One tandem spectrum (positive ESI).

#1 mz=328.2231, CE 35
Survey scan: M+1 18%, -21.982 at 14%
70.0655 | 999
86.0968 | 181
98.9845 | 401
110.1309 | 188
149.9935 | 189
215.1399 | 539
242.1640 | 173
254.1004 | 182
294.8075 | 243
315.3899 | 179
Tentative composition C16H30N3O4+. Confidence 0.71. RT 410 s.
Possible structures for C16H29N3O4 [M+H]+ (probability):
  Diprotin B, CC(C)CC(NC(=O)C1CCCN1C(=O)C(N)C(C)C)C(=O)O: 0.06
  Ile-Pro-Val, CCC(C)C(N)C(=O)N1CCCC1C(=O)NC(C(=O)O)C(C)C: 0.06
  CCCC(N)C(=O)N1CCCC1C(=O)NC(CC(C)C)C(=O)O (in silico): 0.03
  not listed: 0.85

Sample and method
Sample origin: Vibrio cholerae
Acquired on: Thermo Fusion Orbitrap
Study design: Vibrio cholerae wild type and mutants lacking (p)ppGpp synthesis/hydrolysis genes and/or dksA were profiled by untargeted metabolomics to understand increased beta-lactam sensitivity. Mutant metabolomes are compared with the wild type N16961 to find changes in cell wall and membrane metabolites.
Strain: N16961 background
Material: bacterial cells
Method: rp pos
Sample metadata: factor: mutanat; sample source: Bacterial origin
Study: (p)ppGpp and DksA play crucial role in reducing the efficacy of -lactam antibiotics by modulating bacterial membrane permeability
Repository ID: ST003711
